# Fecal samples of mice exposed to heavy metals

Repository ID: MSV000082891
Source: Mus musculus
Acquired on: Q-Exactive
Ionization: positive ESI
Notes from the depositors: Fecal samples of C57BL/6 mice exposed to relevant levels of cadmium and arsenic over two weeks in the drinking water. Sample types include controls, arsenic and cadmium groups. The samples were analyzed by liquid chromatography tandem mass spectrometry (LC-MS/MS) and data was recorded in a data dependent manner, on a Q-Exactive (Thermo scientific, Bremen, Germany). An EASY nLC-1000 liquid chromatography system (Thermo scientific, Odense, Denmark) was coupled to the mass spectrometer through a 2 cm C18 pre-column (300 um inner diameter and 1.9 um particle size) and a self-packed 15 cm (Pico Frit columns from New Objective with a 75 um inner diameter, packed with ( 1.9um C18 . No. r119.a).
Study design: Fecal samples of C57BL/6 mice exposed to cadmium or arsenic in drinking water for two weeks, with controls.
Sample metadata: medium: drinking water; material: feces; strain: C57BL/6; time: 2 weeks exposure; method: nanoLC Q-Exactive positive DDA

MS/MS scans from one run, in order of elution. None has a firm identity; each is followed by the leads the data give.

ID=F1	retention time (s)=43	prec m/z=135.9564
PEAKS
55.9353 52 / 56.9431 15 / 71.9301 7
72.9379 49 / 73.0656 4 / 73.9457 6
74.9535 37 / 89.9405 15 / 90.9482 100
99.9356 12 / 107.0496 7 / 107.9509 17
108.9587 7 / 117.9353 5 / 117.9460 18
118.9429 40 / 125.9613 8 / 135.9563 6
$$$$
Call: Likely inorganic or metal-containing ion.

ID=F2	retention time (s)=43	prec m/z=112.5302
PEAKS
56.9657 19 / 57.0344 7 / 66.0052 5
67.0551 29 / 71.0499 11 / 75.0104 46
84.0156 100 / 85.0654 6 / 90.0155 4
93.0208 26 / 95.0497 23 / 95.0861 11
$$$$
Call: Not annotated.

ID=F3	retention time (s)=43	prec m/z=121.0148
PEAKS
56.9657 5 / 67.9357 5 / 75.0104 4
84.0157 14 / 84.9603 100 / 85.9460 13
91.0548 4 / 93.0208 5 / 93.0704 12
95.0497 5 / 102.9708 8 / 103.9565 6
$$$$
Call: Unknown.

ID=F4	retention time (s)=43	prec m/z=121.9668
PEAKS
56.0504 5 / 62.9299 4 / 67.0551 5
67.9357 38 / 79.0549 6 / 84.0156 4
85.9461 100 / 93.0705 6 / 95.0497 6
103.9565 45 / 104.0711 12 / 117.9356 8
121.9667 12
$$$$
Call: Reads as chromium adduct ion (CrH6O4+).

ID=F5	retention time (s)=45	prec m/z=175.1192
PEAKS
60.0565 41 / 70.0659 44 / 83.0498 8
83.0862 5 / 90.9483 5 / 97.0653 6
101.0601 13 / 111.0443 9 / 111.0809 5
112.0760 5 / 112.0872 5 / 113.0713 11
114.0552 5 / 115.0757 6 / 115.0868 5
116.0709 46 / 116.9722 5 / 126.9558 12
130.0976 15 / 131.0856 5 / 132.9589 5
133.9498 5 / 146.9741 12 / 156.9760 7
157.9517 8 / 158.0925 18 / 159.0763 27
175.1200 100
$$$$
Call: [M+H]+ of C6H14N4O2, probably Arginine, NC(N)=NCCCC(N)C(=O)O. Likely class: Carboxylic acids and derivatives.
Possible structures for C6H14N4O2 [M+H]+ (probability): Arginine, NC(N)=NCCCC(N)C(=O)O, p=0.82; something else, p=0.18
Peaks: 175.1200 = C6H15N4O2+ precursor; 158.0925 = C6H12N3O2+ (loss of NH3); 130.0976 = C5H12N3O+ (loss of CH3NO); 116.0709 = C5H10NO2+ (loss of CH5N3); 115.0868 = C5H11N2O+ (loss of CH4N2O); 114.0552 = C5H8NO2+ (loss of CH7N3); 113.0713 = C5H9N2O+ (loss of CH6N2O); 112.0872 = C5H10N3+ (loss of CH5NO2); 70.0659 = C4H8N+

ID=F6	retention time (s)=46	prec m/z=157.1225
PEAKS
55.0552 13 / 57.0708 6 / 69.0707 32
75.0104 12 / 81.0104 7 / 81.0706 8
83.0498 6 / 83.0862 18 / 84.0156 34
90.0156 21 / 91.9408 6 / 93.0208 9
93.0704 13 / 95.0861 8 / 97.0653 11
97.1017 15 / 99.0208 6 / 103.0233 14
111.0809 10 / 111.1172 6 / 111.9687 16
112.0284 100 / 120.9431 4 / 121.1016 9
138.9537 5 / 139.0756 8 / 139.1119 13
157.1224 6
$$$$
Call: C9H17O2+; most likely C9H16O2 as [M+H]+. No structure assigned. Some main peaks are unassigned, so the spectrum may be mixed.

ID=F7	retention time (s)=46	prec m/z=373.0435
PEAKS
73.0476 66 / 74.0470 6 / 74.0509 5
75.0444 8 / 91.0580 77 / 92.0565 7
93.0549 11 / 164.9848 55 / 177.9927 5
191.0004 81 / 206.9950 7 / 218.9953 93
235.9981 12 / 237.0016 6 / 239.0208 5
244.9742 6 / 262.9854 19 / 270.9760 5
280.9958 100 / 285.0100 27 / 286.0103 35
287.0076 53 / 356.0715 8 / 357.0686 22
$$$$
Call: By mass alone: 93.0549 C3H9O3+, 75.0444 C3H7O2+.

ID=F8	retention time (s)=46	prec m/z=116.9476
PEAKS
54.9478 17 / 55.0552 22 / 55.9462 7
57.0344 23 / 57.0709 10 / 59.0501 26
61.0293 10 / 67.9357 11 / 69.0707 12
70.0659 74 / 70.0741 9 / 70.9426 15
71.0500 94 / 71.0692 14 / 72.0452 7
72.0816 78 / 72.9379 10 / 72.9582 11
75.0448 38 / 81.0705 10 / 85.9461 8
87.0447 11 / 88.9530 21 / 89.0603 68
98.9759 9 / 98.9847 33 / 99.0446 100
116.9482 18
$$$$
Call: Precursor loses CO to 88.9530, CO2 to 72.9582, CH2O2 to 70.9426.

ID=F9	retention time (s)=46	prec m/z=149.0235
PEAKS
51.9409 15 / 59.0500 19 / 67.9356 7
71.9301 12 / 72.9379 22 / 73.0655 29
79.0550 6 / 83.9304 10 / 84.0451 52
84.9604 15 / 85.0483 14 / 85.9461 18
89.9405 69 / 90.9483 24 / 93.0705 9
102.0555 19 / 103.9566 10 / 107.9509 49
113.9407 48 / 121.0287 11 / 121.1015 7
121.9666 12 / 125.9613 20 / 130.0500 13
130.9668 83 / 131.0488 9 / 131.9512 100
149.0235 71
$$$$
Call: Ion formula C8H5O3+; adduct and structure open. May be an in-source fragment. Some main peaks are unassigned, so the spectrum may be mixed.

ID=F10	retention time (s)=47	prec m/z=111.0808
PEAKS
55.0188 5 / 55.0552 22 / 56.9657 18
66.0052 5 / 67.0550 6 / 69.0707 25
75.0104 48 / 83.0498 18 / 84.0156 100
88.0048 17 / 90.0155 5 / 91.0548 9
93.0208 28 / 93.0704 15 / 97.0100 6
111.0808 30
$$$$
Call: C7H11O+; most likely C7H10O as [M+H]+. No structure assigned. Some main peaks are unassigned, so the spectrum may be mixed.

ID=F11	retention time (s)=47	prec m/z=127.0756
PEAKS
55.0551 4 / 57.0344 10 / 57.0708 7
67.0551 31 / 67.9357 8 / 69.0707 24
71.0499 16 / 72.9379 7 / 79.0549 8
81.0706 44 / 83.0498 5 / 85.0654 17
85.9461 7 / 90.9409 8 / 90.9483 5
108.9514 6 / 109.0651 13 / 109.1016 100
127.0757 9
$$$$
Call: C7H11O2+; most likely C7H10O2 as [M+H]+. No structure assigned.
Peaks: 127.0757 = C7H11O2+ precursor; 109.0651 = C7H9O+ (loss of H2O); 85.0654 = C5H9O+ (loss of C2H2O); 83.0498 = C5H7O+ (loss of C2H4O); 81.0706 = C6H9+ (loss of CH2O2); 79.0549 = C6H7+ (loss of CH4O2); 71.0499 = C4H7O+ (loss of C3H4O); 69.0707 = C5H9+ (loss of C2H2O2); 67.0551 = C5H7+ (loss of C2H4O2); 57.0708 = C4H9+ (loss of C3H2O2); 57.0344 = C3H5O+ (loss of C4H6O); 55.0551 = C4H7+ (loss of C3H4O2)

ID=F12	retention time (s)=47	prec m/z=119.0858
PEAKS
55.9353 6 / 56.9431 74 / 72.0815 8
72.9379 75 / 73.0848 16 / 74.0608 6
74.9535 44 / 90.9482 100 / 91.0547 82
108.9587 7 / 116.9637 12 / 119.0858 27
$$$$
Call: Ion formula C9H11+; adduct and structure open. May be an in-source fragment. Some main peaks are unassigned, so the spectrum may be mixed.

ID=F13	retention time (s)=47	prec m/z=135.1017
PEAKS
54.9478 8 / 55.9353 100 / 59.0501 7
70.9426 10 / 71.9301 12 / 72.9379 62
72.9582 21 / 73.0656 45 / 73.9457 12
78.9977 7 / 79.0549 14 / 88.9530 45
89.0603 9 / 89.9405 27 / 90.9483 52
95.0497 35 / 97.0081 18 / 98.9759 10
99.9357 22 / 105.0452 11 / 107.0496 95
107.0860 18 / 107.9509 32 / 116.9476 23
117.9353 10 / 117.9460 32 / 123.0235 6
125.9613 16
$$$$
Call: C6H15O3+; most likely C6H14O3 as [M+H]+. No structure assigned. Some main peaks are unassigned, so the spectrum may be mixed.

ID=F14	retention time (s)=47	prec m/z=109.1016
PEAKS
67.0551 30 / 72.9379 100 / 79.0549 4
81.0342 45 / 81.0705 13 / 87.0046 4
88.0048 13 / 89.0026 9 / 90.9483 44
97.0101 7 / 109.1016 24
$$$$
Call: Tentative composition C8H13+. The call may need more than this one scan. Some main peaks are unassigned, so the spectrum may be mixed.

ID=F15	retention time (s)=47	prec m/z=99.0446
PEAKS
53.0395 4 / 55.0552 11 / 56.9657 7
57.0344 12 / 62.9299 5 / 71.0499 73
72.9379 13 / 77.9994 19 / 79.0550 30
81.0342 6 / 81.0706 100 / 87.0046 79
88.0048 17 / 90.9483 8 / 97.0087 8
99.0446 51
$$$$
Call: Tentative composition C5H7O2+.

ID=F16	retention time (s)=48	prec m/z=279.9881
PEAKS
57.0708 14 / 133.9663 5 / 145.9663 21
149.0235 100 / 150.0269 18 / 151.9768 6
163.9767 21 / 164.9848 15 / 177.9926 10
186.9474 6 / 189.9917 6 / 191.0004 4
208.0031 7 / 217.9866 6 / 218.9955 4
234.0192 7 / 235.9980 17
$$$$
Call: Reads as calcium adduct ion (CaC9H5N4O3Na+).

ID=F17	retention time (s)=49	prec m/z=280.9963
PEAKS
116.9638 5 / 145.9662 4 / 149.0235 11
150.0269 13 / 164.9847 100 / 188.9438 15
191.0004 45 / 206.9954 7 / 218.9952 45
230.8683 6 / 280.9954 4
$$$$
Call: Reads as iron adduct ion (FeC7H13O8+).

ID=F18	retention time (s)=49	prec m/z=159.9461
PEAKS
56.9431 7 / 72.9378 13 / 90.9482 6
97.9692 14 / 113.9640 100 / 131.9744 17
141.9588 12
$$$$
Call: Likely inorganic or metal-containing ion.

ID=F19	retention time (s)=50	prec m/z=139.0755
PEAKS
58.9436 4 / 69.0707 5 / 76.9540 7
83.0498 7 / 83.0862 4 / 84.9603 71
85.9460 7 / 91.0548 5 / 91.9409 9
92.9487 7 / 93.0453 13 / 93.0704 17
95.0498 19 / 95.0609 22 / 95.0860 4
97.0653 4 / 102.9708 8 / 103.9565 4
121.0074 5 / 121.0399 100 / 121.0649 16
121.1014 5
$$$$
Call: C8H11O2+; most likely C8H10O2 as [M+H]+. No structure assigned.
